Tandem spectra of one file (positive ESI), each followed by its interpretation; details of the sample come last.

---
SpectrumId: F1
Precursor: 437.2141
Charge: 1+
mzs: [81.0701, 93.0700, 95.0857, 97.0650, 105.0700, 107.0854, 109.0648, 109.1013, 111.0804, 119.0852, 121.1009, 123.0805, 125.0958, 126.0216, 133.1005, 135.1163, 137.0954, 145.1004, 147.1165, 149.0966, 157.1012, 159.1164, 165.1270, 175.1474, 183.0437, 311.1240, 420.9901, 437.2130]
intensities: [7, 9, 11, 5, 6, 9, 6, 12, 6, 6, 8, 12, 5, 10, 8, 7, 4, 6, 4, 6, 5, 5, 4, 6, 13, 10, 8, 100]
assignment: ["C6H9+", "C7H9+", "C7H11+", "C6H9O+", "C8H9+", "C8H11+", "C7H9O+", "C8H13+", "C7H11O+", "C9H11+", "C9H13+", "C8H11O+", "C8H13O+", null, "C10H13+", "C10H15+", "C9H13O+", "C11H13+", "C11H15+", "C10H13O+", "C12H13+", "C12H15+", "C11H17O+", "C13H19+", "C12H7O2+", null, null, "C21H34NaO8+ precursor"]
ID: Best ion formula, uncertain: C21H34NaO8+. Another ion of the same compound would help confirm this. It comes off at 9.9 min.

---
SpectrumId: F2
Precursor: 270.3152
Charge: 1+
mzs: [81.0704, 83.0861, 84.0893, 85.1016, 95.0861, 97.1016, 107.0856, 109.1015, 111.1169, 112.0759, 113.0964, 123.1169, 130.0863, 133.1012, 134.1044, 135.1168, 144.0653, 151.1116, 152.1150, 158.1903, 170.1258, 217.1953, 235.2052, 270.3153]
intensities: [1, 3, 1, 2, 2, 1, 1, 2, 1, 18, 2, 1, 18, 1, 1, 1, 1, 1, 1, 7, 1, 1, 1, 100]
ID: Best ion formula, uncertain: C18H40N+. This spectrum alone may not be enough to confirm it. It comes off at 9.9 min.

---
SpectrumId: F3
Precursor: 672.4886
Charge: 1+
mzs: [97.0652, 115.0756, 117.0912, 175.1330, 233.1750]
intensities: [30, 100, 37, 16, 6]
assignment: ["C6H9O+", "C6H11O2+", "C6H13O2+", "C9H19O3+", "C12H25O4+"]
ID: Likely formula C33H66O12 ([M+NH4]+, ion C33H70NO12+). It comes off at 9.8 min.
Chance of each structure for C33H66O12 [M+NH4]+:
CC(O)COC(C)COC(C)COC(C)COC(C)COC(C)COC(C)COC(C)COC(C)COC(C)COCC1CO1 (in silico) (0.13)
none of these (0.87)

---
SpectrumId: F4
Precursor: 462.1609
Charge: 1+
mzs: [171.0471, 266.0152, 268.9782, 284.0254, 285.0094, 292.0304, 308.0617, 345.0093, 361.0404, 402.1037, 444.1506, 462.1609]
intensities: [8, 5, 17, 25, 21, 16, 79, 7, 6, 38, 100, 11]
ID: Losses from the precursor: H2O to 444.1506. Formula candidates: C19H28NO12+ 0.90. Under C19H28NO12+: peaks explained: 444.1506 C19H26NO11+, 402.1037 C16H20NO11+, 361.0404 C13H13O12+, 308.0617 C10H14NO10+, 292.0304 C9H10NO10+, 285.0094 C7H9O12+, 284.0254 C7H10NO11+, 268.9782 C6H5O12+, 266.0152 C7H8NO10+. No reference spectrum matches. It comes off at 9.6 min.

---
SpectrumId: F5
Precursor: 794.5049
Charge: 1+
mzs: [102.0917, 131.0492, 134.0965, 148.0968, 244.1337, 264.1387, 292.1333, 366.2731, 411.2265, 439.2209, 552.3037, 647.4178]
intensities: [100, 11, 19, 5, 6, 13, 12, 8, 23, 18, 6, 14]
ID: Fragments with one fitting formula: 134.0965 C9H12N+, 102.0917 C5H12NO+. No formula scored well. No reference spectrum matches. It comes off at 9.5 min.

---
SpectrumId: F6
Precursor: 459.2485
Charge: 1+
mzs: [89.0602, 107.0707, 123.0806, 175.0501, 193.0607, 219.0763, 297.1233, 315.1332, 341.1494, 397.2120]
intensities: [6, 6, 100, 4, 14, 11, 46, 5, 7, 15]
assignment: [null, "C4H11O3+", "C8H11O+", "C9H7N2O2+", "C9H9N2O3+", "C11H11N2O3+", "C17H17N2O3+ (C8H18O3 lost)", "C17H19N2O4+ (C8H16O2 lost)", "C19H21N2O4+ (C6H14O2 lost)", "C23H29N2O4+ (C2H6O2 lost)"]
ID: Likely formula C25H34N2O6 ([M+H]+, ion C25H35N2O6+). It comes off at 9.9 min.

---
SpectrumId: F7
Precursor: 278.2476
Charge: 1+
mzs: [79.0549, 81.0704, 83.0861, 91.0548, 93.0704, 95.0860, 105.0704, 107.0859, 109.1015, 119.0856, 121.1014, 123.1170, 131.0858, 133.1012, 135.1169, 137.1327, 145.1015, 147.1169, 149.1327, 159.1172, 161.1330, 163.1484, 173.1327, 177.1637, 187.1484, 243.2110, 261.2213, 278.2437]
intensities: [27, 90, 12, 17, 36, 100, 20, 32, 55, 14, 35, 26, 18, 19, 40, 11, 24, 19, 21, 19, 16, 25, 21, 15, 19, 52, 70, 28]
assignment: ["C6H7+ (C12H25NO lost)", "C6H9+ (C12H23NO lost)", "C6H11+ (C12H21NO lost)", "C7H7+ (C11H25NO lost)", "C7H9+ (C11H23NO lost)", "C7H11+ (C11H21NO lost)", "C8H9+ (C10H23NO lost)", "C8H11+ (C10H21NO lost)", "C8H13+ (C10H19NO lost)", "C9H11+ (C9H21NO lost)", "C9H13+ (C9H19NO lost)", "C9H15+ (C9H17NO lost)", "C10H11+ (C8H21NO lost)", "C10H13+ (C8H19NO lost)", "C10H15+ (C8H17NO lost)", "C10H17+ (C8H15NO lost)", "C11H13+ (C7H19NO lost)", "C11H15+ (C7H17NO lost)", "C11H17+ (C7H15NO lost)", null, "C12H17+ (C6H15NO lost)", "C12H19+ (C6H13NO lost)", null, "C13H21+ (C5H11NO lost)", null, "C18H27+ (H2O + NH3 lost)", "C18H29O+ (NH3 lost)", null]
ID: Likely the lipid FA 18:3 amide (C18H31NO, [M+H]+). It comes off at 9.8 min.

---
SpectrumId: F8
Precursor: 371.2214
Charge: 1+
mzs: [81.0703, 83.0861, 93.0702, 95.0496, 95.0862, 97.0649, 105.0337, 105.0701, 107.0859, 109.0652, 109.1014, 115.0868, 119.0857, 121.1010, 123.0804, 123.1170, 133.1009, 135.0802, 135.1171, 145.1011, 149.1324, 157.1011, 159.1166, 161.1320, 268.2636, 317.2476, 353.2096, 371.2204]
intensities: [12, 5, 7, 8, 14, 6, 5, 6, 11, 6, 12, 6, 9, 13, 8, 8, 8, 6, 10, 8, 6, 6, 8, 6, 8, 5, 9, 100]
assignment: ["C6H9+", "C6H11+", "C7H9+", "C6H7O+", "C7H11+", "C6H9O+", "C7H5O+", "C8H9+", "C8H11+", "C7H9O+", "C8H13+", null, "C9H11+", "C9H13+", "C8H11O+", "C9H15+", "C10H13+", "C9H11O+", "C10H15+", "C11H13+", "C11H17+", "C12H13+", "C12H15+", "C12H17+", null, null, null, "C23H31O4+ precursor"]
ID: Best ion formula, uncertain: C23H31O4+. Another ion of the same compound would help confirm this. It comes off at 9.8 min.

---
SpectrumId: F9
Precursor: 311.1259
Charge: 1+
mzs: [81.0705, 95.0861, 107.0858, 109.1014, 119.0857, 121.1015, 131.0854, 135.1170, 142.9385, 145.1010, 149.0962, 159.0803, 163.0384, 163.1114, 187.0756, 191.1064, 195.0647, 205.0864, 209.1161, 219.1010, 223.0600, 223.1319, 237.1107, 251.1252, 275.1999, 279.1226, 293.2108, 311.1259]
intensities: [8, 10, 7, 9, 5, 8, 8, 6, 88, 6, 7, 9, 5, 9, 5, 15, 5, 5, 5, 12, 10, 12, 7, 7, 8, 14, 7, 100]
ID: Fragments with one fitting formula: 163.1114 C11H15O+, 149.0962 C10H13O+, 145.1010 C11H13+, 135.1170 C10H15+, 131.0854 C10H11+, 121.1015 C9H13+, 119.0857 C9H11+, 109.1014 C8H13+, 107.0858 C8H11+, 95.0861 C7H11+. No formula scored well. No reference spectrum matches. It comes off at 9.9 min.

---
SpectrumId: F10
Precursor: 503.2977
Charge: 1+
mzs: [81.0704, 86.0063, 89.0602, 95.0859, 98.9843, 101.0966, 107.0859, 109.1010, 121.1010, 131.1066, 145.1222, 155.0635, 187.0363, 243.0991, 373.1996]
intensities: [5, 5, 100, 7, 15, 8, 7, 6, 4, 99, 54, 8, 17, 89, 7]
assignment: ["C6H9+", null, "C4H9O2+", "C7H11+", "H4O4P+", "C6H13O+", "C8H11+", "C8H13+", "C9H13+", "C7H15O2+", "C8H17O2+", null, "C4H12O6P+", "C8H20O6P+", "C15H34O8P+ (C7H14O2 lost)"]
ID: Likely formula C22H47O10P ([M+H]+, ion C22H48O10P+). It comes off at 9.5 min.
Chance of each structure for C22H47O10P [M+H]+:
CCCCOCCOCCOP(=O)(OCCOCCOCCC)OCCOCCOCCC (in silico) (0.22)
none of these (0.78)

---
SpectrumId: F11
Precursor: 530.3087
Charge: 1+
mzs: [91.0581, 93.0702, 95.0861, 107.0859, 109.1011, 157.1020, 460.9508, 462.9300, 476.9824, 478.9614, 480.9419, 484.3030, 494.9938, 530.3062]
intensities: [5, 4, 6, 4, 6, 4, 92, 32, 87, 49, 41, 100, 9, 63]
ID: Best ion formula, uncertain: C28H45NNaO7+. Much of the strong signal is not assigned to this ion. It comes off at 9.5 min.

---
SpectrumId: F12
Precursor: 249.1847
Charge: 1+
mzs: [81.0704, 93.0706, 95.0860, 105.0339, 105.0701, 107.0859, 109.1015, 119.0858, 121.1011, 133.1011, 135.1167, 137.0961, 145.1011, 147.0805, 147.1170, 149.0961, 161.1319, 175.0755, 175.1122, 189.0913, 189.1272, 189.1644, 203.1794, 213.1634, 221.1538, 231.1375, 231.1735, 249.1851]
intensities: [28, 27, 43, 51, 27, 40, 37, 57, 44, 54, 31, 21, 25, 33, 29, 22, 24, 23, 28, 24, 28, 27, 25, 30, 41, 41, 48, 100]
assignment: ["C6H9+ (C10H16O2 lost)", "C7H9+ (C9H16O2 lost)", "C7H11+ (C9H14O2 lost)", "C7H5O+ (C9H20O lost)", "C8H9+ (C8H16O2 lost)", "C8H11+ (C8H14O2 lost)", "C8H13+ (C8H12O2 lost)", "C9H11+ (C7H14O2 lost)", "C9H13+ (C7H12O2 lost)", "C10H13+ (C6H12O2 lost)", "C10H15+ (C6H10O2 lost)", "C9H13O+ (C7H12O lost)", "C11H13+ (C5H12O2 lost)", "C10H11O+ (C6H14O lost)", "C11H15+ (C5H10O2 lost)", "C10H13O+ (C6H12O lost)", "C12H17+ (C4H8O2 lost)", null, "C12H15O+ (C4H10O lost)", null, "C13H17O+ (C3H8O lost)", "C14H21+ (C2H4O2 lost)", "C15H23+ (CH2O2 lost)", "C16H21+ (2 H2O lost)", "C14H21O2+ (C2H4 lost)", null, null, "C16H25O2+ precursor"]
ID: Ion formula C16H25O2+; adduct and structure open. A better scan would help confirm this. It comes off at 9.5 min.

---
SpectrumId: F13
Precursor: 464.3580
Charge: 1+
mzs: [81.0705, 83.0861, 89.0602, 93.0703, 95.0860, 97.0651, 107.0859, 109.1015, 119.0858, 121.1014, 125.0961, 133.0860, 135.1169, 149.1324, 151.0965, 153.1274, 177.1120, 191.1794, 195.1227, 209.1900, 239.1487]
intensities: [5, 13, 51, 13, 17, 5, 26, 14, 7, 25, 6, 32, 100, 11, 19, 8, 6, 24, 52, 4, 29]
assignment: ["C6H9+", "C6H11+", null, "C7H9+", "C7H11+", "C6H9O+", "C8H11+", "C8H13+", "C9H11+", "C9H13+", "C8H13O+", null, "C10H15+", "C11H17+", "C6H15O4+", "C10H17O+", null, "C14H23+", "C8H19O5+", "C14H25O+", "C10H23O6+"]
ID: Likely formula C24H46O7 ([M+NH4]+, ion C24H50NO7+). It comes off at 9.7 min.

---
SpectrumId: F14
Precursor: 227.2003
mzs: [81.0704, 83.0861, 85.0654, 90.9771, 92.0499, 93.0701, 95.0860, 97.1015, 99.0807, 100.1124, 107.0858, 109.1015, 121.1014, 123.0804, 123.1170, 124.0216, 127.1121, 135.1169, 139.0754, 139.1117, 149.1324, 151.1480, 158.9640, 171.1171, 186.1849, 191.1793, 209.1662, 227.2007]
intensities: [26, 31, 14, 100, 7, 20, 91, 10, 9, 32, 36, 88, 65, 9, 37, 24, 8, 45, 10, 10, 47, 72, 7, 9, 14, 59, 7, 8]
assignment: ["C6H9+ (C8H18O2 lost)", "C6H11+ (C8H16O2 lost)", "C5H9O+ (C9H18O lost)", null, null, "C7H9+ (C7H18O2 lost)", "C7H11+ (C7H16O2 lost)", "C7H13+ (C7H14O2 lost)", "C6H11O+ (C8H16O lost)", null, "C8H11+ (C6H16O2 lost)", "C8H13+ (C6H14O2 lost)", "C9H13+ (C5H14O2 lost)", "C8H11O+ (C6H16O lost)", "C9H15+ (C5H12O2 lost)", null, "C8H15O+ (C6H12O lost)", null, null, "C9H15O+ (C5H12O lost)", "C11H17+ (C3H10O2 lost)", "C11H19+ (C3H8O2 lost)", null, null, null, "C14H23+ (2 H2O lost)", null, "C14H27O2+ precursor"]
ID: Likely formula C14H26O2 ([M+H]+, ion C14H27O2+). It comes off at 9.7 min.

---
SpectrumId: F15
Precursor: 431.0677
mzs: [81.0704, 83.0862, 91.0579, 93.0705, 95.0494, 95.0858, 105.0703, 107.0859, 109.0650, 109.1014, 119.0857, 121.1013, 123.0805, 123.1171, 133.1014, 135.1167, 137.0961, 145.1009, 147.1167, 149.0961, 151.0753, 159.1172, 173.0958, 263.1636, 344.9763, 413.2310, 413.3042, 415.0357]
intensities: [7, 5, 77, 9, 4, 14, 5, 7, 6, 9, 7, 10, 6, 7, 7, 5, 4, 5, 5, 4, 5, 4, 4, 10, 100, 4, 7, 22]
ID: Fragments with one fitting formula: 133.1014 C10H13+, 123.1171 C9H15+, 123.0805 C8H11O+, 121.1013 C9H13+, 119.0857 C9H11+, 109.1014 C8H13+, 109.0650 C7H9O+, 107.0859 C8H11+, 105.0703 C8H9+, 95.0858 C7H11+, 93.0705 C7H9+, 81.0704 C6H9+. No formula scored well. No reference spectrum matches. It comes off at 9.5 min.

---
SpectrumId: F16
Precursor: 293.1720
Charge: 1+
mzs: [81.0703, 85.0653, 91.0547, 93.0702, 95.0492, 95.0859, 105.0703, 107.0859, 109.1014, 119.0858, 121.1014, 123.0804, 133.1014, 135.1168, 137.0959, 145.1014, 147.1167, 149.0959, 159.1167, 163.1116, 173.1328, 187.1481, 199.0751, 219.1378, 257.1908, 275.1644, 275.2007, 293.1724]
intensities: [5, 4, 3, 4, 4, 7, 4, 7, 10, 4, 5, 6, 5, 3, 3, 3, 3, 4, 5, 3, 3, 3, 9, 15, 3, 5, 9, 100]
assignment: ["C6H9+", "C5H9O+", "C7H7+", "C7H9+", "C6H7O+ (C9H19NaO3 lost)", "C7H11+ (C8H15NaO4 lost)", "C8H9+ (C7H17NaO4 lost)", "C8H11+ (C7H15NaO4 lost)", "C8H13+ (C7H13NaO4 lost)", "C9H11+ (C6H15NaO4 lost)", "C9H13+ (C6H13NaO4 lost)", "C8H11O+ (C7H15NaO3 lost)", "C10H13+ (C5H13NaO4 lost)", "C10H15+ (C5H11NaO4 lost)", "C9H13O+ (C6H13NaO3 lost)", "C11H13+ (C4H13NaO4 lost)", "C11H15+ (C4H11NaO4 lost)", "C10H13O+ (C5H13NaO3 lost)", "C12H15+ (C3H11NaO4 lost)", "C11H15O+ (C4H11NaO3 lost)", "C13H17+ (C2H9NaO4 lost)", "C14H19+ (CH7NaO4 lost)", null, "C14H19O2+ (CH7NaO2 lost)", null, null, null, "C15H26NaO4+ precursor"]
ID: Likely formula C15H26O4 ([M+Na]+, ion C15H26NaO4+). A better scan would help confirm this. It comes off at 9.3 min.

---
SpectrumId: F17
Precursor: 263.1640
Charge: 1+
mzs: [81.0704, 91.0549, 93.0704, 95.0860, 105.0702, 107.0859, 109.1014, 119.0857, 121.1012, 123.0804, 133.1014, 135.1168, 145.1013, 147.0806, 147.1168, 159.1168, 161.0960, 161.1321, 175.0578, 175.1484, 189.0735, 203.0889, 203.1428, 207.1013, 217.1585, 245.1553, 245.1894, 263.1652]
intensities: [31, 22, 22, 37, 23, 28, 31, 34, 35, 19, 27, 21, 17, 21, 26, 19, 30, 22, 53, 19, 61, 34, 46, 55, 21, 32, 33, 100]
assignment: ["C6H9+ (C10H14O3 lost)", "C7H7+ (C9H16O3 lost)", "C7H9+ (C9H14O3 lost)", "C7H11+ (C9H12O3 lost)", "C8H9+ (C8H14O3 lost)", "C8H11+ (C8H12O3 lost)", "C8H13+ (C8H10O3 lost)", "C9H11+ (C7H12O3 lost)", "C9H13+ (C7H10O3 lost)", "C8H11O+ (C8H12O2 lost)", "C10H13+ (C6H10O3 lost)", "C10H15+ (C6H8O3 lost)", "C11H13+ (C5H10O3 lost)", "C10H11O+ (C6H12O2 lost)", "C11H15+ (C5H8O3 lost)", "C12H15+ (C4H8O3 lost)", "C11H13O+ (C5H10O2 lost)", "C12H17+ (C4H6O3 lost)", null, "C13H19+ (C3H4O3 lost)", null, null, "C14H19O+ (C2H4O2 lost)", "C12H15O3+ (C4H8 lost)", "C15H21O+ (CH2O2 lost)", null, null, "C16H23O3+ precursor"]
ID: Ion formula C16H23O3+; adduct and structure open. It comes off at 9.8 min.

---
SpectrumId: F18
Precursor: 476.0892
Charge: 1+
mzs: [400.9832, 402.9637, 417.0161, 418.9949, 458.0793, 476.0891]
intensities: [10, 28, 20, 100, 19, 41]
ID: Losses from the precursor: H2O to 458.0793, C3H9N to 417.0161. No formula scored well. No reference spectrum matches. It comes off at 9.5 min.

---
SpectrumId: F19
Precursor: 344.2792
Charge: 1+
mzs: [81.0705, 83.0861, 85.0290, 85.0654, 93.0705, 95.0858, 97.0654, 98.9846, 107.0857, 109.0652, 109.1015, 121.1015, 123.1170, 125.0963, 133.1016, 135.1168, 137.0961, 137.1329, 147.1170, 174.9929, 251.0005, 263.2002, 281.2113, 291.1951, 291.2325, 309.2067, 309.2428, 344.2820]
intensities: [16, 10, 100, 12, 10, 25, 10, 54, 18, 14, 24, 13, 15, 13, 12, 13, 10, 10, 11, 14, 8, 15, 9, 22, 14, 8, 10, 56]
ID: Losses from the precursor: H2O + NH3 to 309.2428. Fragments with one fitting formula: 137.1329 C10H17+, 137.0961 C9H13O+, 135.1168 C10H15+, 133.1016 C10H13+, 125.0963 C8H13O+, 123.1170 C9H15+, 121.1015 C9H13+, 109.1015 C8H13+, 109.0652 C7H9O+, 107.0857 C8H11+, 97.0654 C6H9O+, 95.0858 C7H11+, 85.0654 C5H9O+, 85.0290 C4H5O2+, 83.0861 C6H11+. No formula scored well. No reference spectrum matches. It comes off at 9.3 min.

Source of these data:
Source given for the study: environmental samples
Mass spectrometer: Q Exactive
Depth (m): 10
Extract: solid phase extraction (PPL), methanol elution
Material: seawater dissolved organic matter
Method: C18 reverse phase, Q Exactive
Setting: nearshore
Data set: DOM samples from Aruba 2019
Tags: dissolved organic matter
MassIVE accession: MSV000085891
